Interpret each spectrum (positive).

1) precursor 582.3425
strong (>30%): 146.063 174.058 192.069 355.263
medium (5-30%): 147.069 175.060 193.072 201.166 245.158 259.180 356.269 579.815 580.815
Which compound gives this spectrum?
The ion is C34H48NO7+. A better scan would help confirm this. Elutes at 6.3 min.

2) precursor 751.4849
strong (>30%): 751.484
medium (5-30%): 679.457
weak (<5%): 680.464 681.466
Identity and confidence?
Best ion formula, uncertain: C36H72NaO14+. Another ion of the same compound would help confirm this. Elutes at 6.3 min.

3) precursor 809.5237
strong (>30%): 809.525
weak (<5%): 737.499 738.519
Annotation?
Best ion formula, uncertain: C39H78NaO15+. Another ion of the same compound would help confirm this. Elutes at 6.6 min.

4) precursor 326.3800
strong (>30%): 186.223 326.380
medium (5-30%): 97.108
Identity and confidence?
Likely Didecyl-dimethylammonium, CCCCCCCCCC[N+](C)(C)CCCCCCCCCC or a close isomer (C22H48N, [M]+). A better scan would help confirm this. Elutes at 7.4 min.
Fragment ions: m/z 186.223 C12H28N+; m/z 326.380 C22H48N+ (precursor)
Ranked candidates for C22H48N [M]+: Didecyl-dimethylammonium, CCCCCCCCCC[N+](C)(C)CCCCCCCCCC 40%; decyl-dimethyl-(8-methylnonyl)azanium, CCCCCCCCCC[N+](C)(C)CCCCCCCC(C)C 3%; something else 57%

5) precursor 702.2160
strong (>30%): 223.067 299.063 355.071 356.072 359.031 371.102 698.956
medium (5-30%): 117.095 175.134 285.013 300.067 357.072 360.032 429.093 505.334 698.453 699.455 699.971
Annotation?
Reads as siloxane background ion. Elutes at 9.6 min.

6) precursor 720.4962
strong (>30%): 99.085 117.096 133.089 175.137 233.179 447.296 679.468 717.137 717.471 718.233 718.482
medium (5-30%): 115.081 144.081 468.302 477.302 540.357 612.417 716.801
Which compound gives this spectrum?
Best ion formula, uncertain: C37H70NO12+. The call may need more than this one scan. Elutes at 9.6 min.

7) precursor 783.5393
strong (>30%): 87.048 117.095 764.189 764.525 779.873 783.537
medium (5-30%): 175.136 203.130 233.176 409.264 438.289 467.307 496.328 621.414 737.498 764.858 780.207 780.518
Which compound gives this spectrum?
Precursor loses C2H6O to 737.498. No formula scored well. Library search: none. Elutes at 9.9 min.

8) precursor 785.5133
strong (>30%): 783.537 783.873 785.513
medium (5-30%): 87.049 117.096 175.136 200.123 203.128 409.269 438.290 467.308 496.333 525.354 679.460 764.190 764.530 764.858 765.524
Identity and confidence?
Best ion formula, uncertain: C41H74N2O10P+. A better scan would help confirm this. Some main peaks are unassigned, so the spectrum may be mixed. Elutes at 9.9 min.

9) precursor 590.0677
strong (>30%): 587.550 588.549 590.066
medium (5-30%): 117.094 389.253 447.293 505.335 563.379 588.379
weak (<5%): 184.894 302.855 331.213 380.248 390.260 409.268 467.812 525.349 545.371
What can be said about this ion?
Reads as inorganic or metal-containing ion. Elutes at 10.1 min.

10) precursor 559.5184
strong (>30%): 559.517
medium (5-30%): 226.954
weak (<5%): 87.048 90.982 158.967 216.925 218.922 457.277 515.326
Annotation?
Reads as inorganic or metal-containing ion. Elutes at 11.5 min.

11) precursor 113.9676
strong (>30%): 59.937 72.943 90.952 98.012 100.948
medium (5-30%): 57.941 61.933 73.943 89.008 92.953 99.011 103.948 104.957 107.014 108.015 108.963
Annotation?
Reads as inorganic or metal-containing ion. Elutes at 12.4 min.

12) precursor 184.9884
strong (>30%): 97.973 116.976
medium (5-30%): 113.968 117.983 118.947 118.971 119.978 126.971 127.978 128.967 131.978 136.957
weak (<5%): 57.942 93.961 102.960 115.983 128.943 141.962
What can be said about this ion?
Reads as inorganic or metal-containing ion. Elutes at 12.4 min.

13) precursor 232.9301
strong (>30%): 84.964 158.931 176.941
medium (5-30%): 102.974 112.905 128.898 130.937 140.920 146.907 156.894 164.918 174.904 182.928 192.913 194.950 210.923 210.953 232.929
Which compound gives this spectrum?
Reads as inorganic or metal-containing ion. Elutes at 12.5 min.

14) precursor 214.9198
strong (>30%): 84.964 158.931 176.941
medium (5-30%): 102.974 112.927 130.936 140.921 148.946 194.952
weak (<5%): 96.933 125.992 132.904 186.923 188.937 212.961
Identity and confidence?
Reads as inorganic or metal-containing ion. Elutes at 12.5 min.

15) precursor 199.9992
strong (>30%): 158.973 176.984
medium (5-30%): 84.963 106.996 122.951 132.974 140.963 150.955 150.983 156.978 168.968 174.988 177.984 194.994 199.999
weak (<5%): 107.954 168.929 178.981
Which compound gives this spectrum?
Reads as inorganic or metal-containing ion. Elutes at 12.5 min.

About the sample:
Source: Mus musculus
Instrument: impact
Study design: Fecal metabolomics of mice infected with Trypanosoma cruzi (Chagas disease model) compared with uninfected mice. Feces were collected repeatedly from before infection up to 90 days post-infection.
Sample metadata: latitude and longitude as deposited: 32.84 N, 117.26 W; health: Chagas disease (infected); infection phase: post; time: day 14 post-infection; treatment: Trypanosoma cruzi infection (CL+Luc); material: feces; method: LC-MS C18 positive ESI, maXis Impact; extract: 50% methanol
Keywords: Chagas, fecal, Trypanosoma cruzi
